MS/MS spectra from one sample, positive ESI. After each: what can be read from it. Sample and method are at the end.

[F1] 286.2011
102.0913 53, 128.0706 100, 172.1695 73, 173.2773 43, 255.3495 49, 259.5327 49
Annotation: Ion formula C15H28NO4+; adduct and structure open. (p = 0.98). RT = 0.8 min Energy setting: 30.
Assigned peaks: 102.0913: C5H12NO+ (C10H16O3 lost) | 128.0706: C6H10NO2+ (C9H18O2 lost) | 172.1695: C10H22NO+ (C5H6O3 lost)

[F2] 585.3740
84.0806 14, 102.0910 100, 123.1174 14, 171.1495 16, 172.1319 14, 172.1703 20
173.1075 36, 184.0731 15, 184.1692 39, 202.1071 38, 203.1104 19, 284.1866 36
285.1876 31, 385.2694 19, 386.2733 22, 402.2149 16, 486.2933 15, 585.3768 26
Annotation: Low-mass fragments fit 173.1075 C11H13N2+, 102.0910 C5H12NO+, 84.0806 C5H10N+. RT = 0.8 min Energy setting: 30.

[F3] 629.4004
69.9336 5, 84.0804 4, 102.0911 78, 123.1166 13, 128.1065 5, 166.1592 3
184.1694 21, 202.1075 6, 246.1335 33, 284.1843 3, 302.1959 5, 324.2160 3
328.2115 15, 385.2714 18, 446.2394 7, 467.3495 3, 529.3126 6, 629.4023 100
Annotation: Tentative composition C32H57N2O10+. (p = 0.60). RT = 0.8 min Energy setting: 30.
Chance of each structure for C32H56N2O10 [M+H]+: CC1(C)CC(OC(=O)CCC(=O)OCCOC(=O)CCC(=O)OC2CC(C)(C)N(CCO)C(C)(C)C2)CC(C)(C)N1CCO (in silico), p=0.14 | none of these, p=0.86
Assigned peaks: 84.0804: C5H10N+ | 102.0911: C5H12NO+ | 123.1166: C9H15+ | 128.1065: C7H14NO+ | 184.1694: C11H22NO+ | 202.1075: C9H16NO4+ | 246.1335: C11H20NO5+ | 302.1959: C15H28NO5+ | 328.2115: C17H30NO5+ | 529.3126: C26H45N2O9+ (C6H12O lost) | 629.4023: C32H57N2O10+ (precursor)

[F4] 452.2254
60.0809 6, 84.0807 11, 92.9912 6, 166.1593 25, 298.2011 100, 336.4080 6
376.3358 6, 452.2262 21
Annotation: Ion C21H35NNaO8+, likely [M+Na]+ of C21H35NO8; structure open. This scan alone may not settle the call. (p = 0.73). RT = 0.8 min Energy setting: 30.
Chance of each structure for C21H35NO8 [M+Na]+: COC(=O)CCC(=O)OCCN1C(C)(C)CC(OC(=O)CCC(=O)OC)CC1(C)C, p=0.37 | none of these, p=0.63
Assigned peaks: 60.0809: C3H10N+ | 84.0807: C5H10N+ | 166.1593: C11H20N+ | 298.2011: C16H28NO4+ (C5H7NaO4 lost) | 452.2262: C21H35NNaO8+ (precursor)

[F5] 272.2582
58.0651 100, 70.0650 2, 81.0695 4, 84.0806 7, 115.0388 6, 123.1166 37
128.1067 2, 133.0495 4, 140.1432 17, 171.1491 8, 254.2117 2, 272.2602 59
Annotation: Ion C16H34NO2+, likely [M+H]+ of C16H33NO2; structure open. (p = 0.78) The spectrum may be mixed. RT = 0.8 min Energy setting: 30.
Assigned peaks: 58.0651: C3H8N+ | 84.0806: C5H10N+ (C11H24O2 lost) | 123.1166: C9H15+ (C7H19NO2 lost) | 140.1432: C9H18N+ (C7H16O2 lost) | 272.2602: C16H34NO2+ (precursor)

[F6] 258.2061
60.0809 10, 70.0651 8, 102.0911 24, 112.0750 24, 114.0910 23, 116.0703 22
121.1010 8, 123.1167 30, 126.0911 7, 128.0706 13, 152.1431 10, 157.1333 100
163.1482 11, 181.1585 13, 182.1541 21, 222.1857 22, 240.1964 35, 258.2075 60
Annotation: Ion formula C14H28NO3+; adduct and structure open. (p = 0.91) The spectrum may be mixed. RT = 0.8 min Energy setting: 30.
Assigned peaks: 60.0809: C3H10N+ (C11H18O3 lost) | 70.0651: C4H8N+ (C10H20O3 lost) | 102.0911: C5H12NO+ (C9H16O2 lost) | 112.0750: C6H10NO+ (C8H18O2 lost) | 114.0910: C6H12NO+ (C8H16O2 lost) | 116.0703: C5H10NO2+ (C9H18O lost) | 121.1010: C9H13+ (C5H15NO3 lost) | 123.1167: C9H15+ (C5H13NO3 lost) | 126.0911: C7H12NO+ (C7H16O2 lost) | 128.0706: C6H10NO2+ (C8H18O lost) | 152.1431: C10H18N+ (C4H10O3 lost) | 163.1482: C12H19+ (C2H9NO3 lost) | 181.1585: C12H21O+ (C2H7NO2 lost) | 182.1541: C11H20NO+ (C3H8O2 lost) | 222.1857: C14H24NO+ (2 H2O lost) | 258.2075: C14H28NO3+ (precursor)

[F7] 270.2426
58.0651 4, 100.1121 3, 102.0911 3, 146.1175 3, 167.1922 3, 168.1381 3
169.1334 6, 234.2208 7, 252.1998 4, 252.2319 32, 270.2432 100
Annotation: Ion C16H32NO2+, likely [M+H]+ of C16H31NO2; structure open. (p = 0.85) The spectrum may be mixed. RT = 0.8 min Energy setting: 30.
Assigned peaks: 58.0651: C3H8N+ | 100.1121: C6H14N+ (C10H18O2 lost) | 102.0911: C5H12NO+ (C11H20O lost) | 146.1175: C7H16NO2+ (C9H16 lost) | 168.1381: C10H18NO+ (C6H14O lost) | 234.2208: C16H28N+ (2 H2O lost) | 252.2319: C16H30NO+ (H2O lost) | 270.2432: C16H32NO2+ (precursor)

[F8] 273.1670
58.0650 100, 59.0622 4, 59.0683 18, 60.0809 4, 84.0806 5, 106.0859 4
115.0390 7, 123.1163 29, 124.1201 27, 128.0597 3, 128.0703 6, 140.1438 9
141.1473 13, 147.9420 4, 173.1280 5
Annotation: Tentative composition C12H26NaO5+. Another ion of the same compound would help confirm this. The spectrum may be mixed. RT = 0.8 min Energy setting: 30.

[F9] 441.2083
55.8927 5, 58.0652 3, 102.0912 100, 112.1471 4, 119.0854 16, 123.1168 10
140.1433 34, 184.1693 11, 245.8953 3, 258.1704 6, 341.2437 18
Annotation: Low-mass fragments fit 140.1433 C9H18N+, 123.1168 C9H15+, 119.0854 C9H11+, 102.0912 C5H12NO+. Formula candidates: C17H33N2O11+ (score 0.13, explains 69%). The spectrum may be mixed. RT = 0.8 min Energy setting: 30.

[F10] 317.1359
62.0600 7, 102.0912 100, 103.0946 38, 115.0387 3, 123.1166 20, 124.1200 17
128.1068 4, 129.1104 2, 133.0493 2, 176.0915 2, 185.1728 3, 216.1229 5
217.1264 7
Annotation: Low-mass fragments fit 123.1166 C9H15+, 102.0912 C5H12NO+, 62.0600 C2H8NO+. The spectrum may be mixed. RT = 0.8 min Energy setting: 30.

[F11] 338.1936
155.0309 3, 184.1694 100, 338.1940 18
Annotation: Tentatively COC(=O)CCC(=O)OCCN1C(C)(C)CC(O)CC1(C)C or a related isomer (C16H29NO5, [M+Na]+). Another ion of the same compound would help confirm this. (p = 0.51). RT = 0.8 min Energy setting: 30.
Assigned peaks: 184.1694: C11H22NO+ (C5H7NaO4 lost) | 338.1940: C16H29NNaO5+ (precursor)

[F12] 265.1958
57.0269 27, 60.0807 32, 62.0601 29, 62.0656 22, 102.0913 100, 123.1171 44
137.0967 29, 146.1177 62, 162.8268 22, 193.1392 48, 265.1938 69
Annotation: Low-mass fragments fit 146.1177 C7H16NO2+, 102.0913 C5H12NO+, 62.0601 C2H8NO+, 60.0807 C3H10N+. RT = 0.8 min Energy setting: 30.

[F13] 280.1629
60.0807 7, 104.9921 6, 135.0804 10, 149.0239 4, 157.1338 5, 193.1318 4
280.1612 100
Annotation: Tentative composition C12H23N3NaO3+. Another ion of the same compound would help confirm this. (p = 0.75). RT = 0.8 min Energy setting: 30.
Assigned peaks: 60.0807: C3H10N+ | 135.0804: C9H11O+ (C3H12N3NaO2 lost) | 149.0239: C8H5O3+ (C4H18N3Na lost) | 157.1338: C8H17N2O+ (C4H6NNaO2 lost) | 193.1318: C9H18N2NaO+ (C3H5NO2 lost) | 280.1612: C12H23N3NaO3+ (precursor)

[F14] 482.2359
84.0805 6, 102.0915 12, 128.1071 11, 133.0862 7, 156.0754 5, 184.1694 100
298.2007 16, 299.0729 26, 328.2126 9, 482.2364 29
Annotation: Formula candidates: C22H37NNaO9+ (score 0.77, explains 92%). If right, neutral C22H37NO9, [M+Na]+. Under C22H37NNaO9+: fragment formulas: 299.0729 C11H16NaO8+, 298.2007 C16H28NO4+, 184.1694 C11H22NO+, 133.0862 C6H13O3+, 128.1071 C7H14NO+, 102.0915 C5H12NO+, 84.0805 C5H10N+. RT = 0.8 min Energy setting: 30.

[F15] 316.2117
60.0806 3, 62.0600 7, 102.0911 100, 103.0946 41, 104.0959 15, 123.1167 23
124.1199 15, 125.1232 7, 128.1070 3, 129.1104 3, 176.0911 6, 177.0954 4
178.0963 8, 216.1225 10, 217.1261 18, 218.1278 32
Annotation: Tentative composition C16H30NO5+. (p = 0.81). RT = 0.8 min Energy setting: 30.
Chance of each structure for C16H29NO5 [M+H]+: COC(=O)CCC(=O)OCCN1C(C)(C)CC(O)CC1(C)C, p=0.38 | none of these, p=0.62
Assigned peaks: 62.0600: C2H8NO+ | 102.0911: C5H12NO+ | 123.1167: C9H15+ (C7H15NO5 lost) | 176.0911: C7H14NO4+ (C9H16O lost) | 216.1225: C10H18NO4+ (C6H12O lost)

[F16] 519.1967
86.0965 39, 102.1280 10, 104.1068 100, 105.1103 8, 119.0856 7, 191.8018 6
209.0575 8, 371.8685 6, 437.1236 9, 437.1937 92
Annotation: Low-mass fragments fit 119.0856 C9H11+, 104.1068 C5H14NO+, 102.1280 C6H16N+, 86.0965 C5H12N+. RT = 0.8 min Energy setting: 30.

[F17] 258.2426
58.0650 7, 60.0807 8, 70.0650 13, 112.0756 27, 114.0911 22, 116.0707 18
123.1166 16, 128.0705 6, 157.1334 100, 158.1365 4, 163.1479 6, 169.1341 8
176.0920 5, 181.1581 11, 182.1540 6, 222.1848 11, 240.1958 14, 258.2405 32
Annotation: Tentative composition C15H32NO2+. This scan alone may not settle the call. The spectrum may be mixed. RT = 0.8 min Energy setting: 30.

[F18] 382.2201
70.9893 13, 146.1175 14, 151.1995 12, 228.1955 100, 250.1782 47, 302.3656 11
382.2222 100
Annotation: Precursor loses C5H8O4 to 250.1782. Low-mass fragments fit 146.1175 C7H16NO2+. RT = 0.8 min Energy setting: 30.

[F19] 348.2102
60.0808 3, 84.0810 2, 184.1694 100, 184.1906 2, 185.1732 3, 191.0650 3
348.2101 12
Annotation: Formula candidates: C19H30N3OS+ (score 0.59, explains 65%). If right, neutral C19H29N3OS, [M+H]+. RT = 0.8 min Energy setting: 30.

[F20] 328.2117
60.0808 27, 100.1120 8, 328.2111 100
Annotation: Tentative composition C17H30NO5+. This scan alone may not settle the call. (p = 0.87). RT = 0.8 min Energy setting: 30.
Assigned peaks: 60.0808: C3H10N+ | 100.1120: C6H14N+ | 328.2111: C17H30NO5+ (precursor)

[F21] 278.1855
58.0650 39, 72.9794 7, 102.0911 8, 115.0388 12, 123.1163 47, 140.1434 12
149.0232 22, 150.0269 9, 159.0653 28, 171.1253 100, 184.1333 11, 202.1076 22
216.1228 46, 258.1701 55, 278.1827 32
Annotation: Low-mass fragments fit 140.1434 C9H18N+, 123.1163 C9H15+, 102.0911 C5H12NO+, 58.0650 C3H8N+. RT = 0.8 min Energy setting: 30.

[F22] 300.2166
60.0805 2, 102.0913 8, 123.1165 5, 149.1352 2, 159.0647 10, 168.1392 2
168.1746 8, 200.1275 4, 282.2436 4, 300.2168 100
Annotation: Tentative composition C16H30NO4+. (p = 0.74). RT = 0.8 min Energy setting: 30.
Assigned peaks: 60.0805: C3H10N+ | 102.0913: C5H12NO+ (C11H18O3 lost) | 123.1165: C9H15+ (C7H15NO4 lost) | 159.0647: C7H11O4+ (C9H19N lost) | 168.1746: C11H22N+ (C5H8O4 lost) | 200.1275: C10H18NO3+ (C6H12O lost) | 300.2168: C16H30NO4+ (precursor)

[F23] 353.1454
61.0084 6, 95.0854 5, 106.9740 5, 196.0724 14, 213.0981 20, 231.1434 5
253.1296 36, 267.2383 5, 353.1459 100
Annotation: Formula candidates: C15H21N4O6+ (score 0.53, explains 64%). If right, neutral C15H20N4O6, [M+H]+. Under C15H21N4O6+: assigned ions: 253.1296 C11H17N4O3+, 213.0981 C8H13N4O3+, 95.0854 C7H11+. The spectrum may be mixed. RT = 0.8 min Energy setting: 30.

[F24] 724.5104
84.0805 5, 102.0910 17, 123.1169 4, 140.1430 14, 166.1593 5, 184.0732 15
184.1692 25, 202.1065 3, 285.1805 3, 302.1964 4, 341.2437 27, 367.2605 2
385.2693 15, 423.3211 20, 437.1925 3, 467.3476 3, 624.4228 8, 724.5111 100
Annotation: Low-mass fragments fit 140.1430 C9H18N+, 123.1169 C9H15+, 102.0910 C5H12NO+, 84.0805 C5H10N+. Formula candidates: C39H70N3O9+ (score 0.14, explains 88%). RT = 0.8 min Energy setting: 30.

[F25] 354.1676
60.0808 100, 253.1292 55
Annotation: Tentative composition C16H29KNO5+. Another ion of the same compound would help confirm this. (p = 0.80). RT = 0.8 min Energy setting: 30.
Assigned peaks: 60.0808: C3H10N+

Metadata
Species: Caenorhabditis elegans
Acquired on: Thermo Orbitrap ID-X Tribrid
Study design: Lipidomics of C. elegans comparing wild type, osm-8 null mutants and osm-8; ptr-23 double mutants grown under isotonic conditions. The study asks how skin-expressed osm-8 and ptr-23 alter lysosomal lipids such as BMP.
Genotype: osm-8(dr170) mutant
Time: day 1 adult
Medium: NGM plates with OP50, 51 mM NaCl
Method: positive mode lipidomics, C18
Material: whole worms (day 1 adults)
Title: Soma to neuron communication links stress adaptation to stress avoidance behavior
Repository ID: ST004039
